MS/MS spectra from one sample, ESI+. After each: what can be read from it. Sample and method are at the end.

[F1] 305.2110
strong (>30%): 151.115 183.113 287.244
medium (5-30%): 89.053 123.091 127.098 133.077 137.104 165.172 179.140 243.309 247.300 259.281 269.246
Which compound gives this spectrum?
The ion is C19H29O3+. A better scan would help confirm this. Some main peaks are unassigned, so the spectrum may be mixed. Retention 16.9 min.

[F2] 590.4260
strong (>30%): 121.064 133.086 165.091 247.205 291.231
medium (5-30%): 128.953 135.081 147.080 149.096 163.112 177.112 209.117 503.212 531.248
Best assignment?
Tentatively CCCCCCCCCc1ccc(OCCOCCOCCOCCOCCOCCOCCOCCO)cc1 or a related isomer (C31H56O9, [M+NH4]+). Estimated probability 0.52. Retention 17.0 min.
Possible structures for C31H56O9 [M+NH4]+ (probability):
0.22 CCCCCCCCCc1ccc(OCCOCCOCCOCCOCCOCCOCCOCCO)cc1
0.08 CCCCCCC(C)(C)c1ccc(OCCOCCOCCOCCOCCOCCOCCOCCO)cc1
0.04 CCCCC(CCCC)c1ccc(OCCOCCOCCOCCOCCOCCOCCOCCO)cc1
0.04 CCC(C)CCC(CC)c1ccc(OCCOCCOCCOCCOCCOCCOCCOCCO)cc1
0.62 none of these
Peak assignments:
m/z 121.064 C8H9O+
m/z 135.081 C9H11O+
m/z 147.080 C10H11O+
m/z 149.096 C10H13O+
m/z 163.112 C11H15O+
m/z 165.091 C10H13O2+
m/z 209.117 C12H17O3+
m/z 247.205 C17H27O+
m/z 291.231 C19H31O2+

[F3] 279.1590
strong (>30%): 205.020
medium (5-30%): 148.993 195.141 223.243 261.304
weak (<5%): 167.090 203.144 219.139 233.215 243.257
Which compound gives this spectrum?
The ion is C16H23O4+. A better scan would help confirm this. Some main peaks are unassigned, so the spectrum may be mixed. Retention 17.1 min.

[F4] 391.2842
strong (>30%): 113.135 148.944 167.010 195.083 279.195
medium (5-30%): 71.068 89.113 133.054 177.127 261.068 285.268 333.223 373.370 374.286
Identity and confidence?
Tentative composition C24H39O4+. Some main peaks are unassigned, so the spectrum may be mixed. Retention 17.3 min.

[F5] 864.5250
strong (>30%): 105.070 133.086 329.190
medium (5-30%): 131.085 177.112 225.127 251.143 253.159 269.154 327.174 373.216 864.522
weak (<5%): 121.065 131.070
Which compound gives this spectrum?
Fragments with one fitting formula: 133.086 C6H13O3+, 131.085 C10H11+, 105.070 C8H9+. No formula scored well. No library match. Retention 17.5 min.

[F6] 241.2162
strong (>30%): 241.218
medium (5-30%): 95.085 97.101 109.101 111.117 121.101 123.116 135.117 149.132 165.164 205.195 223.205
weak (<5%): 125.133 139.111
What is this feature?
Losses from the precursor: H2O to 223.205, 2 H2O to 205.195. Candidate ion formulas, none certain: C15H29O2+, score 0.96. If C15H29O2+: fragment formulas: 223.205 C15H27O+, 205.195 C15H25+, 165.164 C12H21+, 139.111 C9H15O+, 125.133 C9H17+, 123.116 C9H15+, 121.101 C9H13+, 111.117 C8H15+, 109.101 C8H13+, 97.101 C7H13+, 95.085 C7H11+. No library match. Retention 17.5 min.

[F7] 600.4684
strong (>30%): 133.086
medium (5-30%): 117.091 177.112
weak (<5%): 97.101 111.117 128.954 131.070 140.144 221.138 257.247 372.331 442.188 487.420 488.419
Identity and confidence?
[M+NH4]+ of C30H62O10; probably Polidocanol, CCCCCCCCCCCCOCCOCCOCCOCCOCCOCCOCCOCCOCCO or a near isomer. Class: Organooxygen compounds. Estimated probability 0.88. Retention 17.6 min.
Possible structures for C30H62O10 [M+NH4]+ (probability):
0.88 Polidocanol, CCCCCCCCCCCCOCCOCCOCCOCCOCCOCCOCCOCCOCCO
0.12 none of these
Peak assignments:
m/z 117.091 C6H13O2+
m/z 131.070 C6H11O3+
m/z 133.086 C6H13O3+
m/z 177.112 C8H17O4+

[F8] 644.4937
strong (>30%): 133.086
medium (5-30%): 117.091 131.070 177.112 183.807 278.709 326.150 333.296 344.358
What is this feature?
Tentatively CCCCCCCCCCCCOCCOCCOCCOCCOCCOCCOCCOCCOCCOCCO or a related isomer (C32H66O11, [M+NH4]+). Class: Organooxygen compounds. Estimated probability 0.54. Retention 17.6 min.
Possible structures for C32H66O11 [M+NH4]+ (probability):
0.54 CCCCCCCCCCCCOCCOCCOCCOCCOCCOCCOCCOCCOCCOCCO
0.46 none of these
Peak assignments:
m/z 117.091 C6H13O2+
m/z 131.070 C6H11O3+
m/z 133.086 C6H13O3+
m/z 177.112 C8H17O4+

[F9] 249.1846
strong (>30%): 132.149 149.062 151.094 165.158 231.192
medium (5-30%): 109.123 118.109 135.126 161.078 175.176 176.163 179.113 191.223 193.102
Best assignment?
The ion is C16H25O2+. A better scan would help confirm this. Some main peaks are unassigned, so the spectrum may be mixed. Retention 17.7 min.

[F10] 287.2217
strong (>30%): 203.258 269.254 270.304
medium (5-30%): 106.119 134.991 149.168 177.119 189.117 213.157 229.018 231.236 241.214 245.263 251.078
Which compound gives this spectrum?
Tentative composition C16H31O4+. A better scan would help confirm this. Some main peaks are unassigned, so the spectrum may be mixed. Retention 17.9 min.

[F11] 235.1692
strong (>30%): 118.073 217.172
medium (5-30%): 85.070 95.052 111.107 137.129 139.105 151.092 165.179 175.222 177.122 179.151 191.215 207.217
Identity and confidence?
The ion is C15H23O2+. A better scan would help confirm this. Some main peaks are unassigned, so the spectrum may be mixed. Retention 17.9 min.

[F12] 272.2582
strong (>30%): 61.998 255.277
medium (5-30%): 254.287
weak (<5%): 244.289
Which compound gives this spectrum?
The ion is C16H34NO2+. Some main peaks are unassigned, so the spectrum may be mixed. Retention 18.0 min.

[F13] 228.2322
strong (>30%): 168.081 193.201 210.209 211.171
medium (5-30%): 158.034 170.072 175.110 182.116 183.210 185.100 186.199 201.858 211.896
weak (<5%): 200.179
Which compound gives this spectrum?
Tentative composition C14H30NO+. A better scan would help confirm this. Some main peaks are unassigned, so the spectrum may be mixed. Retention 18.1 min.

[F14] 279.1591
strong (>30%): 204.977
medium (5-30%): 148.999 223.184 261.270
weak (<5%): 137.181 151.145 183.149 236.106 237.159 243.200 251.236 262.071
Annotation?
The ion is C16H23O4+. A better scan would help confirm this. Some main peaks are unassigned, so the spectrum may be mixed. Retention 18.2 min.

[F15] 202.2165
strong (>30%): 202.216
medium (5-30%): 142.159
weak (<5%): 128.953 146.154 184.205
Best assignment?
Ion C12H28NO+, likely [M+H]+ of C12H27NO; structure open. Estimated probability 0.87. Retention 18.2 min.
Peak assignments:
m/z 142.159 C9H20N+
m/z 146.154 C8H20NO+
m/z 184.205 C12H26N+
m/z 202.216 C12H28NO+ precursor

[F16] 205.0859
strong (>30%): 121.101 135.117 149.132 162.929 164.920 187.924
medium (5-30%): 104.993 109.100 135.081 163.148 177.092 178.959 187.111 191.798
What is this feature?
Tentative composition C12H13O3+. The call may need more than this one scan. Retention 18.2 min.

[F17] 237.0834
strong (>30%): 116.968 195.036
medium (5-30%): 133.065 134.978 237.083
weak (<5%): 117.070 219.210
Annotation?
Probably not a sample metabolite as such: calcium adduct ion, CaC8H21O3S+. Estimated probability 0.93. Retention 18.3 min.

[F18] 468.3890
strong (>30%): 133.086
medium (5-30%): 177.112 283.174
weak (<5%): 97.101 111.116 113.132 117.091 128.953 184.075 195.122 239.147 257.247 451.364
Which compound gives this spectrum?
Tentatively Hexaethylene glycol monododecyl ether, CCCCCCCCCCCCOCCOCCOCCOCCOCCOCCO or a related isomer (C24H50O7, [M+NH4]+). Class: Organooxygen compounds. Estimated probability 0.52. Retention 18.3 min.
Possible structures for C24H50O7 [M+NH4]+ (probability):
0.41 Hexaethylene glycol monododecyl ether, CCCCCCCCCCCCOCCOCCOCCOCCOCCOCCO
0.59 none of these
Peak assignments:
m/z 195.122 C8H19O5+
m/z 283.174 C12H27O7+
m/z 451.364 C24H51O7+

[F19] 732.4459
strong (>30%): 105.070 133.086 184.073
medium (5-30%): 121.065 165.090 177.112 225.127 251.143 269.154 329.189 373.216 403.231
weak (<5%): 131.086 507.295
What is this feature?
Fragments with one fitting formula: 133.086 C6H13O3+, 121.065 C8H9O+, 105.070 C8H9+. Candidate ion formulas, none certain: C44H62NO8+, score 0.30. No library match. Retention 18.4 min.

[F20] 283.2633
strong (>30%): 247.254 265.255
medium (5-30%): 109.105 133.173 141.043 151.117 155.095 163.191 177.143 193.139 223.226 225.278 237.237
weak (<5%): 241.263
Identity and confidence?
Tentative composition C18H35O2+. Retention 18.4 min.

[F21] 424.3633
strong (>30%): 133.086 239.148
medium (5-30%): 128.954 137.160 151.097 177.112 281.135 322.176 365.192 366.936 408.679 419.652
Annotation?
[M+NH4]+ of C22H46O6; probably Laureth-5, CCCCCCCCCCCCOCCOCCOCCOCCOCCO or a near isomer. Class: Organooxygen compounds. A better scan would help confirm this. Estimated probability 0.72. Retention 18.6 min.
Possible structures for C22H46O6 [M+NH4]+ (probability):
0.40 Laureth-5, CCCCCCCCCCCCOCCOCCOCCOCCOCCO
0.15 CCCCCCCCCCC(C)OCCOCCOCCOCCOCCO
0.04 CCCCCCCCCC(CC)OCCOCCOCCOCCOCCO
0.03 CCCCCCCC(CCCC)OCCOCCOCCOCCOCCO
0.38 none of these
Peak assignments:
m/z 151.097 C6H15O4+
m/z 239.148 C10H23O6+

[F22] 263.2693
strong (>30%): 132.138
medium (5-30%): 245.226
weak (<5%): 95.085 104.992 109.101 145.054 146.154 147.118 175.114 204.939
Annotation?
Tentative composition C14H35N2O2+. Estimated probability 0.74. Retention 18.6 min.
Peak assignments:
m/z 132.138 C7H18NO+

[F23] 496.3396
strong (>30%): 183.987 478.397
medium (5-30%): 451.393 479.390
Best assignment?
The ion is C24H51NO7P+. A better scan would help confirm this. Some main peaks are unassigned, so the spectrum may be mixed. Retention 18.8 min.

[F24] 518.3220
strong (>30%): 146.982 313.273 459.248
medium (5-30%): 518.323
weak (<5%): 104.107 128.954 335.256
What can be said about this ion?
Ion C24H50NNaO7P+, likely [M+Na]+ of C24H50NO7P; structure open. Class: Glycerophospholipids. Estimated probability 1.00. Retention 18.9 min.
Peak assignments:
m/z 146.982 C2H5NaO4P+
m/z 313.273 C19H37O3+
m/z 459.248 C21H41NaO7P+
m/z 518.323 C24H50NNaO7P+ precursor

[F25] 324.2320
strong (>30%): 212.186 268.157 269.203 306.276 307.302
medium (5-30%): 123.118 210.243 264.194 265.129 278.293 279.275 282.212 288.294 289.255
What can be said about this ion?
The ion is C22H30NO+. A better scan would help confirm this. Some main peaks are unassigned, so the spectrum may be mixed. Retention 19.0 min.

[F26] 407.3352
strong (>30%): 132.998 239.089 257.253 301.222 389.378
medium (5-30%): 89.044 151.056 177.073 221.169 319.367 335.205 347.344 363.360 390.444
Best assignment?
Tentative composition C22H47O6+. A better scan would help confirm this. Some main peaks are unassigned, so the spectrum may be mixed. Retention 19.0 min.

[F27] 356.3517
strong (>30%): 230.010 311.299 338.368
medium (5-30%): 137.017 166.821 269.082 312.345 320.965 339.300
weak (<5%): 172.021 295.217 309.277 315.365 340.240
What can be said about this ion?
Tentative composition C22H46NO2+. Some main peaks are unassigned, so the spectrum may be mixed. Retention 19.1 min.

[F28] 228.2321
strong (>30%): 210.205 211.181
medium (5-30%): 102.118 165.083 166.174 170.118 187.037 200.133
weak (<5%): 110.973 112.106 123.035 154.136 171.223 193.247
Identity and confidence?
Tentative composition C14H30NO+. A better scan would help confirm this. Some main peaks are unassigned, so the spectrum may be mixed. Retention 19.1 min.

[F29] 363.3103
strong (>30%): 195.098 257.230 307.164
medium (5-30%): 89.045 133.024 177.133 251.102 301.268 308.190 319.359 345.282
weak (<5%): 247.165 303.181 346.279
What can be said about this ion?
The ion is C20H43O5+. A better scan would help confirm this. Some main peaks are unassigned, so the spectrum may be mixed. Retention 19.2 min.

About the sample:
Organism or sample type: Homo sapiens
Acquired on: LTQ Orbitrap Velos
Sample metadata: method: lipidomics LC-MS/MS, positive mode, HSS T3, LTQ Orbitrap Velos; material: primary lung fibroblasts; treatment: icMERS-CoV infection; time: 48 h
Study: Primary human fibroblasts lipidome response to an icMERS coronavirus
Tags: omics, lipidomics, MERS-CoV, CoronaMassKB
